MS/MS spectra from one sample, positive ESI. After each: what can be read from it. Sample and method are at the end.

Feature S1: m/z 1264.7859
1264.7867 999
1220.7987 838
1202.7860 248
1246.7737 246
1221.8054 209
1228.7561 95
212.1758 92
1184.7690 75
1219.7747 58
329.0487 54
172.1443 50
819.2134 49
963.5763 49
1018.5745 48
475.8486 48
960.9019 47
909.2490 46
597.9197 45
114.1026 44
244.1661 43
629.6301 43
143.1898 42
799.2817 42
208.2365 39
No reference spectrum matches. Formula: undetermined. Precursor loses H2O to 1246.7737, CO2 to 1220.7987. Fragments with one fitting formula: 172.1443 C8H18N3O+, 114.1026 C5H12N3+. Retention time: 4.6 min.

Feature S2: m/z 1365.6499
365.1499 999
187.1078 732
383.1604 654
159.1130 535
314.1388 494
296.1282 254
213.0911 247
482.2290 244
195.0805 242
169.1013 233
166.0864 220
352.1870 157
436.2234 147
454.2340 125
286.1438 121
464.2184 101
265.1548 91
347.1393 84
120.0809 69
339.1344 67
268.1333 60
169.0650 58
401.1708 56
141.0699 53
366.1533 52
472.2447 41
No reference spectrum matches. Formula: undetermined. Fragments with one fitting formula: 169.1013 C13H13+, 166.0864 C9H12NO2+, 159.1130 C7H15N2O2+, 141.0699 C11H9+, 120.0809 C8H10N+. Retention time: 4.8 min.

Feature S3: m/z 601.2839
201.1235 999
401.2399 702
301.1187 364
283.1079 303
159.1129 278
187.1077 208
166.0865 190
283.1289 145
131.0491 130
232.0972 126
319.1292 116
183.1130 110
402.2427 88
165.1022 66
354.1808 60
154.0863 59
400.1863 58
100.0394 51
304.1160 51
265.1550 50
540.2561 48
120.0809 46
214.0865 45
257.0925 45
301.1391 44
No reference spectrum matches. Formula: undetermined. Fragments with one fitting formula: 166.0865 C9H12NO2+, 165.1022 C9H13N2O+, 159.1129 C7H15N2O2+, 154.0863 C8H12NO2+, 100.0394 C4H6NO2+. Retention time: 4.6 min.

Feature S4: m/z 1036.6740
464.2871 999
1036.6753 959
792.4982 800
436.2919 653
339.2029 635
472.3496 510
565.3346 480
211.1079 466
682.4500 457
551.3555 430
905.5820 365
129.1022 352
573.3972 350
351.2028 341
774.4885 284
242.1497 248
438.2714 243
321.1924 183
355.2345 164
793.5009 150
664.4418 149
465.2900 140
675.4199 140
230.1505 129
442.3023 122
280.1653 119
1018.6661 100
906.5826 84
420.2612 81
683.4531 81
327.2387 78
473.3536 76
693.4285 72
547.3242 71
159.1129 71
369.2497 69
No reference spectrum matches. Formula: undetermined. Fragments with one fitting formula: 159.1129 C7H15N2O2+, 129.1022 C6H13N2O+. Retention time: 4.8 min.

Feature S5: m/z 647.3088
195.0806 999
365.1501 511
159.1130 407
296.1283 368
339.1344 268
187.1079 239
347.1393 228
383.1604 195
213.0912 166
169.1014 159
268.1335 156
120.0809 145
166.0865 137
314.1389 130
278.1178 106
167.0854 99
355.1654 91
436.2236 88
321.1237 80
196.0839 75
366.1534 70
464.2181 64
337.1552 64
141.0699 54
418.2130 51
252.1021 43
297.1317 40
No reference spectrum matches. Formula: undetermined. Fragments with one fitting formula: 169.1014 C13H13+, 166.0865 C9H12NO2+, 159.1130 C7H15N2O2+, 141.0699 C11H9+, 120.0809 C8H10N+. Retention time: 4.8 min.

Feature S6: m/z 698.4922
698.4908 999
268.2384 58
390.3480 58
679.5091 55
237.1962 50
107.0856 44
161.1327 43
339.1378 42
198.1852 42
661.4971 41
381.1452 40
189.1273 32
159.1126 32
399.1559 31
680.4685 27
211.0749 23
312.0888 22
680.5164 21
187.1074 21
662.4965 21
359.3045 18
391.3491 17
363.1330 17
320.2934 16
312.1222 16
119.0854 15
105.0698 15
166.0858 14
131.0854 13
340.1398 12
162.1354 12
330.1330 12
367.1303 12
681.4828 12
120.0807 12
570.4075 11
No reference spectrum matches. Formula: undetermined. Fragments with one fitting formula: 161.1327 C12H17+, 159.1126 C7H15N2O2+, 131.0854 C10H11+, 120.0807 C8H10N+, 119.0854 C9H11+, 107.0856 C8H11+, 105.0698 C8H9+. Often a marker: 120.0807 (phenylalanine immonium); isomers are possible. Retention time: 4.7 min.

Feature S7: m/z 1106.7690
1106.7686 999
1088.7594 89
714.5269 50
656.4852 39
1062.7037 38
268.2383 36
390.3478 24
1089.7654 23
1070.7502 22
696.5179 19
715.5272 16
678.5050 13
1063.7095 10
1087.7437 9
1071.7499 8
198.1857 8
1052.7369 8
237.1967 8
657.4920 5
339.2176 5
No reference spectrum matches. Formula: undetermined. Precursor loses H2O to 1088.7594, 2 H2O to 1070.7502. Retention time: 4.7 min.

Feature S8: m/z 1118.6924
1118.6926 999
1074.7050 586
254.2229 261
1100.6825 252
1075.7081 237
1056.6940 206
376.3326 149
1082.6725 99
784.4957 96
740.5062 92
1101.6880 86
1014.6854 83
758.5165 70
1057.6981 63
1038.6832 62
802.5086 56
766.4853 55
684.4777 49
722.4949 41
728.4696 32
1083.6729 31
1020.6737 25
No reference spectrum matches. Formula: undetermined. Precursor loses H2O to 1100.6825, 2 H2O to 1082.6725, CO2 to 1074.7050. Retention time: 4.6 min.

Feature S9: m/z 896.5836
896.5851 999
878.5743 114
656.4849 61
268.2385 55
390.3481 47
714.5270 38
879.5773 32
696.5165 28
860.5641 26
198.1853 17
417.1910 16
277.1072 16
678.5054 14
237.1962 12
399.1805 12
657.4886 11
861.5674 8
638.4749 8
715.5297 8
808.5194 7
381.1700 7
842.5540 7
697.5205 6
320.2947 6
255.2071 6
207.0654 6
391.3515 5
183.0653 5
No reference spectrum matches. Formula: undetermined. Precursor loses H2O to 878.5743, 2 H2O to 860.5641. Retention time: 4.8 min.

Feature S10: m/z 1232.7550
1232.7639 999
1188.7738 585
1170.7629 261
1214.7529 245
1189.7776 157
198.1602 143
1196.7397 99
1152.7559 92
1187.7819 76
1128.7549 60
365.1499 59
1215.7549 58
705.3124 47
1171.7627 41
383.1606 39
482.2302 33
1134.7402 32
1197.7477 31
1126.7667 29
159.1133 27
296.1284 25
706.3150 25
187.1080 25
Tentative composition C62H108N3O21+. The selected precursor is its M+2 isotope peak. Retention time: 4.8 min.

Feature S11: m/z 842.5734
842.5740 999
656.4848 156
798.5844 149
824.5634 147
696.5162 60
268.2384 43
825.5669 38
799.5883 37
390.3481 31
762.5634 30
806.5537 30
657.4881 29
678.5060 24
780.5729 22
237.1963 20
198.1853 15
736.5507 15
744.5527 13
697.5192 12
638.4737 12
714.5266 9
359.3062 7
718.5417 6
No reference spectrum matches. Formula: undetermined. Precursor loses H2O to 824.5634, 2 H2O to 806.5537, CO2 to 798.5844, C6H10O4 to 696.5162. Retention time: 4.6 min.

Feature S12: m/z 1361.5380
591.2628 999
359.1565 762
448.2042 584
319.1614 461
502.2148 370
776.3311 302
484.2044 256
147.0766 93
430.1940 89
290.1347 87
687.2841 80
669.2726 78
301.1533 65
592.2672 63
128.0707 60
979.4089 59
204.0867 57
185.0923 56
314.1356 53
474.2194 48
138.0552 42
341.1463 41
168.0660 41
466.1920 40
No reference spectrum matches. Formula: undetermined. Fragments with one fitting formula: 147.0766 C5H11N2O3+, 128.0707 C6H10NO2+. Retention time: 4.7 min.

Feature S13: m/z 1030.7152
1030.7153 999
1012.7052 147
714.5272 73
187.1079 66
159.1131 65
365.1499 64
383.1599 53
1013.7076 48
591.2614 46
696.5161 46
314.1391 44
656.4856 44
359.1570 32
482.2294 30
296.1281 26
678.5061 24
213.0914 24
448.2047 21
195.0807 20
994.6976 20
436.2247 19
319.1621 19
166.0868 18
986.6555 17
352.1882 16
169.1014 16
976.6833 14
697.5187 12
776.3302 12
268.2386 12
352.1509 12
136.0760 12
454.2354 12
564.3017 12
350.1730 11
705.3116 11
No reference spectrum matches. Formula: undetermined. Precursor loses H2O to 1012.7052. Fragments with one fitting formula: 169.1014 C13H13+, 166.0868 C9H12NO2+, 159.1131 C7H15N2O2+, 136.0760 C8H10NO+. Retention time: 4.7 min.

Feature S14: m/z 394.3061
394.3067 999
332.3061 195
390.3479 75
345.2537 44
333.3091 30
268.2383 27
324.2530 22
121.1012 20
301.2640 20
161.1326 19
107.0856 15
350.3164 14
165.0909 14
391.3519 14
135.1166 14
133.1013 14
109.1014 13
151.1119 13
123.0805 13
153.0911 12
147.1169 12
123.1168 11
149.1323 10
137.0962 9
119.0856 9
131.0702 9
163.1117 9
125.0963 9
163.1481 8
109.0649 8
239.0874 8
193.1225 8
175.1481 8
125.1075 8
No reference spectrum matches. Formula: undetermined. Fragments with one fitting formula: 161.1326 C12H17+, 153.0911 C9H13O2+, 151.1119 C10H15O+, 149.1323 C11H17+, 147.1169 C11H15+, 135.1166 C10H15+, 133.1013 C10H13+, 123.1168 C9H15+, 123.0805 C8H11O+, 121.1012 C9H13+, 109.1014 C8H13+, 107.0856 C8H11+. Retention time: 4.6 min.

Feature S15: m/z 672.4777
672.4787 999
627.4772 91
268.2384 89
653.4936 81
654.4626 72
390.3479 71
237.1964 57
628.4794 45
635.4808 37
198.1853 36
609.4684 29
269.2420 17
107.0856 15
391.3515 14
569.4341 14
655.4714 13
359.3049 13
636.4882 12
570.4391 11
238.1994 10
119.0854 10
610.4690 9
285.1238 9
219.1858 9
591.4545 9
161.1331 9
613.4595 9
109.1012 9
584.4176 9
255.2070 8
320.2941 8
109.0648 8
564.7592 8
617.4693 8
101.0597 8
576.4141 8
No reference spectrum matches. Formula: undetermined. Fragments with one fitting formula: 119.0854 C9H11+, 109.1012 C8H13+, 109.0648 C7H9O+, 107.0856 C8H11+, 101.0597 C5H9O2+. Retention time: 4.7 min.

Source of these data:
Source: Streptomyces sp.
MS platform: Q Exactive
Preparation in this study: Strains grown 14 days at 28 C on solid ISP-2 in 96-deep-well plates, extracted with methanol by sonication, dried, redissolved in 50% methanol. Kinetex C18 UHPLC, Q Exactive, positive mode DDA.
Time: 14 days
Method: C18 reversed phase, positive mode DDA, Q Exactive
Extract: methanol
Material: culture extract
Medium: ISP-2 agar
Data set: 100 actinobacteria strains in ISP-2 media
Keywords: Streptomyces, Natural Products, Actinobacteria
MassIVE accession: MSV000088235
